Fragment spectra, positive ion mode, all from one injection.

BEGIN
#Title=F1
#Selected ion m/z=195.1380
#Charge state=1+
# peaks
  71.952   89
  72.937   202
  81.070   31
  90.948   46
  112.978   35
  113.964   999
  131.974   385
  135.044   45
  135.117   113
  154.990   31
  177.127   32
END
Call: Likely formula C12H18O2 ([M+H]+, ion C12H19O2+). Some main peaks are unassigned, so the spectrum may be mixed. RT = 5.2 min

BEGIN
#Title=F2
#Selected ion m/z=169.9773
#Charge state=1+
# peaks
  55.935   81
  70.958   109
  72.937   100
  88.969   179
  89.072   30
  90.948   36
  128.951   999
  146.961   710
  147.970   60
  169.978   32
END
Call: Reads as inorganic or metal-containing ion. (p = 0.80). RT = 5.2 min

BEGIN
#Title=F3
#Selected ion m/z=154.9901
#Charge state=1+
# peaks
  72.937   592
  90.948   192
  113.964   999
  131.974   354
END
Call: Reads as inorganic or metal-containing ion. (p = 0.80). RT = 5.2 min

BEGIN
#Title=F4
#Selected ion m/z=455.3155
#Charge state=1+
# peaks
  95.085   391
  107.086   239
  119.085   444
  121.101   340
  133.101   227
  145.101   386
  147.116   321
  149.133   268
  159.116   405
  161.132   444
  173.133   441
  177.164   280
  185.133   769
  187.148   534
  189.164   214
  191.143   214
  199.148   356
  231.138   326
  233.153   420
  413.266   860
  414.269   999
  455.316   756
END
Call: Ion formula probably C29H43O4+. (p = 0.70). RT = 5.2 min.
Assigned peaks: 455.316: precursor; 233.153: C15H21O2+; 231.138: C15H19O2+; 199.148: C15H19+; 191.143: C13H19O+; 189.164: C14H21+; 187.148: C14H19+; 185.133: C14H17+; 177.164: C13H21+; 173.133: C13H17+; 161.132: C12H17+; 159.116: C12H15+; 149.133: C11H17+; 147.116: C11H15+; 145.101: C11H13+; 133.101: C10H13+; 121.101: C9H13+; 119.085: C9H11+; 107.086: C8H11+; 95.085: C7H11+

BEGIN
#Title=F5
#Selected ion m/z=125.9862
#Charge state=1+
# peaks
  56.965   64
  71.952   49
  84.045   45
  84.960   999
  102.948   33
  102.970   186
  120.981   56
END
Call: Reads as calcium adduct ion (CaC3H4NO2+). (p = 0.65). RT = 5.3 min

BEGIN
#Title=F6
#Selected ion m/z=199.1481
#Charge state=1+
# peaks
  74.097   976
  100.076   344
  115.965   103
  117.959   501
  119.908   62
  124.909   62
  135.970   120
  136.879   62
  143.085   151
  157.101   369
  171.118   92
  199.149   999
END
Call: Composition C15H19+; not identified further. A better scan would help confirm this. Some main peaks are unassigned, so the spectrum may be mixed. RT = 5.3 min

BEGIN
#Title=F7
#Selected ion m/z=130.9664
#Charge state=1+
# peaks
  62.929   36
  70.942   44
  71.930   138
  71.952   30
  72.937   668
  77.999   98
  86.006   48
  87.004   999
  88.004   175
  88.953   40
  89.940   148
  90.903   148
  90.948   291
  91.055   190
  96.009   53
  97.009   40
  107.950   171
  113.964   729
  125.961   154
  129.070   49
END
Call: Reads as iron adduct ion (FeC2H5NO2+). (p = 0.97). RT = 5.3 min

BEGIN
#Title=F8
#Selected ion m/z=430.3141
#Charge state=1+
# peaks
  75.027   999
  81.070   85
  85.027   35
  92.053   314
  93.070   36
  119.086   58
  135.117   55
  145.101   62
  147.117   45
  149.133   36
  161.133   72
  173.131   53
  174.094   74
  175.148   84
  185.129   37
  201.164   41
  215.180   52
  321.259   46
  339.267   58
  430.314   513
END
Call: Likely formula C27H47NO3S ([M+H-2H2O]+, ion C27H44NOS+). (p = 0.80). RT = 5.3 min.
Assigned peaks: 430.314: precursor; 215.180: C16H23+; 201.164: C15H21+; 175.148: C13H19+; 174.094: C8H16NOS+; 161.133: C12H17+; 147.117: C11H15+; 145.101: C11H13+; 135.117: C10H15+; 119.086: C9H11+; 92.053: C3H10NS+; 81.070: C6H9+; 75.027: C3H7S+
Chance of each structure for C27H47NO3S [M+H-2H2O]+: CSCCNC(=O)CCC(C)C1CCC2C3C(O)CC4CC(O)CCC4(C)C3CCC12C (0.24); CSCCNC(=O)CCC(C)C1CCC2C3CC(O)C4CC(O)CCC4(C)C3CCC12C (in silico) (0.11); CSCCNC(=O)CCC(C)C1CCC2C3CCC4CC(O)CCC4(C)C3CC(O)C12C (0.04); none of these (0.61)

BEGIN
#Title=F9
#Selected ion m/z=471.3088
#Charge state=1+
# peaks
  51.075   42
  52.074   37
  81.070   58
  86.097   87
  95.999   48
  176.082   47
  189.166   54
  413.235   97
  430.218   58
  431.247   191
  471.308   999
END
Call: By mass alone: 86.097 C5H12N+, 81.070 C6H9+. Commonly read as 86.097 (leucine or isoleucine immonium), though other structures fit. No formula scored well. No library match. RT = 5.3 min

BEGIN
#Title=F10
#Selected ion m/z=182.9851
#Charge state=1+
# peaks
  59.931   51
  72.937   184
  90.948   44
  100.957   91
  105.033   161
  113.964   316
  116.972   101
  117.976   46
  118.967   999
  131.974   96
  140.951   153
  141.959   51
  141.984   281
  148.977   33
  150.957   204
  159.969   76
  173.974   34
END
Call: Reads as inorganic or metal-containing ion. (p = 0.80). RT = 5.4 min

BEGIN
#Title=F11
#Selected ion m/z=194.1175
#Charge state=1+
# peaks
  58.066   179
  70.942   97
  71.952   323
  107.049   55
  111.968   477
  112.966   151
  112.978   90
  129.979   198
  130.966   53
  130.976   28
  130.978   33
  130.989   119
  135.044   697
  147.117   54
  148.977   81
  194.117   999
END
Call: Likely formula C11H16NO2 ([M]+, ion C11H16NO2+). RT = 5.4 min

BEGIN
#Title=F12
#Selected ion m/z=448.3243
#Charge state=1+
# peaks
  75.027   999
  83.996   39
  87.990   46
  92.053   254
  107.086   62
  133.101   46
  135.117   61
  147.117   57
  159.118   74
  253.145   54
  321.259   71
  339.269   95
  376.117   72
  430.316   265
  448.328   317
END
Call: Ion formula probably C27H46NO2S+. (p = 0.58). RT = 5.4 min.
Assigned peaks: 448.328: precursor; 339.269: C24H35O+ loss of C3H11NOS; 147.117: C11H15+; 135.117: C10H15+; 133.101: C10H13+; 107.086: C8H11+; 92.053: C3H10NS+; 75.027: C3H7S+
Chance of each structure for C27H47NO3S [M+H-H2O]+: CSCCNC(=O)CCC(C)C1CCC2C3C(O)CC4CC(O)CCC4(C)C3CCC12C (0.41); CSCCNC(=O)CCC(C)C1CCC2C3CCC4CC(O)CCC4(C)C3CC(O)C12C (0.05); none of these (0.54)

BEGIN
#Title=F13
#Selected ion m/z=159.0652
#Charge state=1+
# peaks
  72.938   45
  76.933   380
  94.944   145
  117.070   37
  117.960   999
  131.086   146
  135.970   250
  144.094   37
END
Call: Reads as inorganic or metal-containing ion. (p = 0.80). RT = 5.5 min

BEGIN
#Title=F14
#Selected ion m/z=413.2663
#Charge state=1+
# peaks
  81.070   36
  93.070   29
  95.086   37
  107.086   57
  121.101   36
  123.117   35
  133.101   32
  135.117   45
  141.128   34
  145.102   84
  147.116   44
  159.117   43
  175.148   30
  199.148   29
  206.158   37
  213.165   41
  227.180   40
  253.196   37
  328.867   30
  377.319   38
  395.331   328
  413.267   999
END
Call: Likely formula C24H38O4 ([M+Na]+, ion C24H38NaO4+). (p = 0.82). RT = 5.5 min.
Assigned peaks: 413.267: precursor; 253.196: C19H25+ loss of C5H13NaO4; 227.180: C17H23+ loss of C7H15NaO4; 199.148: C15H19+; 175.148: C13H19+; 159.117: C12H15+; 147.116: C11H15+; 145.102: C11H13+; 141.128: C9H17O+; 135.117: C10H15+; 133.101: C10H13+; 123.117: C9H15+; 121.101: C9H13+; 107.086: C8H11+; 95.086: C7H11+; 93.070: C7H9+; 81.070: C6H9+
Chance of each structure for C24H38O4 [M+Na]+: Apocholic acid, CC(CCC(=O)O)C1CCC2=C3CCC4CC(O)CCC4(C)C3CC(O)C21C (0.30); 3a,7k-chenodeoxy-cholic-acid, CC(CCC(=O)O)C1CCC2C3C(=O)CC4CC(O)CCC4(C)C3CCC12C (0.19); COC(=O)CC(C)C1CCC2C3C(O)CC4CC(=O)CCC4(C)C3CCC12C (0.05); none of these (0.46)

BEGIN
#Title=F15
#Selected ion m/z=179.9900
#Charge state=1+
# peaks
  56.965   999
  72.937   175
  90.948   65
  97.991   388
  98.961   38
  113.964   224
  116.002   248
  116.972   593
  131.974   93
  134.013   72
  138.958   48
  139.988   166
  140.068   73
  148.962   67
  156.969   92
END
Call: Reads as inorganic or metal-containing ion. (p = 0.80). RT = 5.5 min

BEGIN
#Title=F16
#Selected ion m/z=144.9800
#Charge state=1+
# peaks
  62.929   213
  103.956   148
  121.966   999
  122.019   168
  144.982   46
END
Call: Reads as inorganic or metal-containing ion. (p = 0.80). RT = 5.5 min

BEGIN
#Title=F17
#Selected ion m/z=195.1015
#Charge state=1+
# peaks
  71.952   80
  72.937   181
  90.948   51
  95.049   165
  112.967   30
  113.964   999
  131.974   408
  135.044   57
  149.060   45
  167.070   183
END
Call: Likely formula C11H14O3 ([M+H]+, ion C11H15O3+). Some main peaks are unassigned, so the spectrum may be mixed. RT = 5.5 min

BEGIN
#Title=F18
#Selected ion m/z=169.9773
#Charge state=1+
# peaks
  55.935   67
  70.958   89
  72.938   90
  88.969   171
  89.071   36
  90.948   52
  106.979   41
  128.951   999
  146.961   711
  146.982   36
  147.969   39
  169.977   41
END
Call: Reads as inorganic or metal-containing ion. (p = 0.80). RT = 5.5 min

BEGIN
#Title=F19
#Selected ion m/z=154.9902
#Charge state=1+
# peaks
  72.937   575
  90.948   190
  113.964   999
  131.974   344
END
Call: Reads as inorganic or metal-containing ion. (p = 0.80). RT = 5.6 min

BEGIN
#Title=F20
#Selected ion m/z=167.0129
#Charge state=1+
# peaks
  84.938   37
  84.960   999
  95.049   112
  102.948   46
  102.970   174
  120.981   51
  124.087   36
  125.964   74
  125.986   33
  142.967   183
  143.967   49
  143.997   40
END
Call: Reads as inorganic or metal-containing ion. (p = 0.80). RT = 5.7 min

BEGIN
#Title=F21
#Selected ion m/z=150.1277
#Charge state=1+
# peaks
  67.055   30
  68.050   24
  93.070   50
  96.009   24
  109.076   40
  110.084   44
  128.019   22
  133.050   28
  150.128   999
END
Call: Composition C10H16N+; not identified further. RT = 5.7 min

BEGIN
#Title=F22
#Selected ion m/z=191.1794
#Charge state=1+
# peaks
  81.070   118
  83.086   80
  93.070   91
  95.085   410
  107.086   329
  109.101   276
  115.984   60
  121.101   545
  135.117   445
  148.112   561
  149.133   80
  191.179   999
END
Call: Composition C14H23+; not identified further. (p = 1.00). RT = 5.7 min.
Assigned peaks: 191.179: precursor; 149.133: C11H17+ loss of C3H6; 135.117: C10H15+ loss of C4H8; 121.101: C9H13+ loss of C5H10; 109.101: C8H13+ loss of C6H10; 107.086: C8H11+ loss of C6H12; 95.085: C7H11+ loss of C7H12; 93.070: C7H9+ loss of C7H14; 83.086: C6H11+ loss of C8H12; 81.070: C6H9+ loss of C8H14

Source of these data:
Organism: Rattus
Mass spectrometer: Q Exactive
Preparation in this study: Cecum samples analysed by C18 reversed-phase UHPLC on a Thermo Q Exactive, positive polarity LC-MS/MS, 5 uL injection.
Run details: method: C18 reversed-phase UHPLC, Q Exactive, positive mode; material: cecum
Project: SEED - Rat Cecum
Repository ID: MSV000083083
